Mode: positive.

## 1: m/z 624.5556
(589.5200 23)(C38H69O4+ (H2O + NH3 lost))  (339.2896 17)(C21H39O3+)  (337.2736 13)  (327.2896 14)(C20H39O3+)  (325.2742 21)(C20H37O3+)  (239.0956 12)  (225.0431 8)  (109.1017 4)(C8H13+)  (97.1020 8)(C7H13+)  (95.0861 13)(C7H11+)  (88.1128 21)  (83.0863 7)(C6H11+)  (81.0706 11)(C6H9+)  (69.0707 13)(C5H9+)  (67.0551 7)(C5H7+)  (59.0613 100)
Interpretation: The ion is C38H74NO5+. Class: Glycerolipids. Eluted at 10.8 min.

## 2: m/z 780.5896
(639.5668 18)  (420.3235 49)(C26H44O4+•)  (362.2786 6)  (361.2735 100)  (322.3491 7)(C22H44N+)  (184.0738 16)(C5H15NO4P+)  (133.1017 8)(C10H13+)  (131.0854 5)(C10H11+)  (129.0548 7)(C6H9O3+)  (121.1016 4)(C9H13+)  (119.0859 14)(C9H11+)  (118.1232 5)(C6H16NO+)  (117.1472 21)  (116.1438 95)(C7H18N+)  (107.0860 7)(C8H11+)  (105.0706 7)(C8H9+)  (104.1075 7)(C5H14NO+)  (97.0653 6)(C6H9O+)  (95.0861 20)(C7H11+)  (93.0705 25)(C7H9+)  (91.0549 14)(C7H7+)  (86.0968 5)(C5H12N+)  (81.0706 21)(C6H9+)  (79.0551 16)(C6H7+)  (74.0972 4)(C4H12N+)  (69.0708 4)(C5H9+)  (67.0550 27)(C5H7+)  (59.0612 6)
Interpretation: The ion is C45H83NO7P+. Class: Glycerophospholipids. Eluted at 10.9 min.

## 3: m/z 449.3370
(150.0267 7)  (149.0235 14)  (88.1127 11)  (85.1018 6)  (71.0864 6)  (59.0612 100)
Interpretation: Candidate ion formulas, none certain: C26H45N2O4+ 0.86. Top candidate: [M+H]+ of C26H44N2O4. If C26H45N2O4+: assigned ions: 149.0235 C8H5O3+, 88.1127 C5H14N+, 85.1018 C6H13+, 71.0864 C5H11+, 59.0612 C2H7N2+. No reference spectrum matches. Eluted at 10.9 min.

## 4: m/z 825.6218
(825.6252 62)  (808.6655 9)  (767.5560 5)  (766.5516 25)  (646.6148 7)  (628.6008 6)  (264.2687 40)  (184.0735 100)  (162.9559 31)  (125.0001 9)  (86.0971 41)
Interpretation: Precursor loses C3H9N to 766.5516. By mass alone: 86.0971 C5H12N+. Formula: undetermined. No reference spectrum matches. Eluted at 10.9 min.

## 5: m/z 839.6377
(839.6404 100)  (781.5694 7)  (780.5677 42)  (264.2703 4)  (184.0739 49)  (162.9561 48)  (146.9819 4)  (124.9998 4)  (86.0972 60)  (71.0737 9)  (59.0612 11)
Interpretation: Precursor loses C3H9N to 780.5677. By mass alone: 86.0972 C5H12N+, 59.0612 C2H7N2+. Formula: undetermined. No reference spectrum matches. Eluted at 11.1 min.

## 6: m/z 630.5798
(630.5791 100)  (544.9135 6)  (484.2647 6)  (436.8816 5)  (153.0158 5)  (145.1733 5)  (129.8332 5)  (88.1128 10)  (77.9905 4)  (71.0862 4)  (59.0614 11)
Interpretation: The ion is C39H77NNaO3+. This ion alone may not settle the call. Eluted at 11.3 min.

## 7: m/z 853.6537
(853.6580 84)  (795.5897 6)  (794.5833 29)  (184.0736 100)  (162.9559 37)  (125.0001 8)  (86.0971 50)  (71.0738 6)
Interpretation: Precursor loses C3H9N to 794.5833. By mass alone: 86.0971 C5H12N+. Formula: undetermined. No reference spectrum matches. Eluted at 11.3 min.

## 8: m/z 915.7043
(915.7048 100)(C57H96NaO7+ precursor)  (846.9308 1)  (637.4800 6)  (636.4742 5)(C39H65NaO5+•)  (635.4670 22)(C39H64NaO5+)  (538.1034 1)  (492.4393 1)  (319.2244 10)  (318.2116 2)  (317.2083 17)  (304.3651 1)  (280.1804 1)  (275.7677 1)  (264.7977 1)  (259.2910 1)  (245.8580 1)  (109.1018 2)(C8H13+)  (107.0862 1)(C8H11+)  (95.0862 6)(C7H11+)  (93.0705 4)(C7H9+)  (88.1127 1)  (83.0863 2)(C6H11+)  (81.0705 7)(C6H9+)  (79.0550 4)(C6H7+)  (67.0551 7)(C5H7+)
Interpretation: C57H96NaO7+; most likely C57H96O7 as [M+Na]+. No structure assigned. Eluted at 11.4 min.

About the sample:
Species: Homo sapiens
Extract: chloroform/methanol (2:1)
Material: plasma
Dataset: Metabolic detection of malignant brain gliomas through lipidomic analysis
